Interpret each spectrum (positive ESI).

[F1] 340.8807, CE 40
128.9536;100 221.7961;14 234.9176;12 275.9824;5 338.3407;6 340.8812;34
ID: Reads as inorganic or metal-containing ion. (p = 0.65). Elutes at 1465 s.

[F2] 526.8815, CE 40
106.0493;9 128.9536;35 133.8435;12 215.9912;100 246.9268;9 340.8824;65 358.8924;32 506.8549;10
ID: Reads as inorganic or metal-containing ion. (p = 0.80). Elutes at 1465 s.

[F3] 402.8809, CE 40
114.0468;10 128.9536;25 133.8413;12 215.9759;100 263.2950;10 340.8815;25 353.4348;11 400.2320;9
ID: Reads as inorganic or metal-containing ion. (p = 0.65). Elutes at 1465 s.

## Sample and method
Mass spectrometer: Thermo Q Exactive Orbitrap
Preparation in this study: DMEM plus 10% FBS, with or without 0.2 mM hydrogen peroxide for 30 min, frozen, extracted with methanol plus amino acid internal standards, dried, reconstituted. ZIC-pHILIC column, Q Exactive Orbitrap.
Run type: medium control
Treatment: untreated
Material: DMEM with 10% fetal bovine serum
Sample: chromatography: HILIC; SeQuant ZIC-pHILIC 5um polymer, 150x2.1mm; group: NT
Project: Identifying a tryptophan derivative in hydrogen peroxide-treated cell culture medium
Accession: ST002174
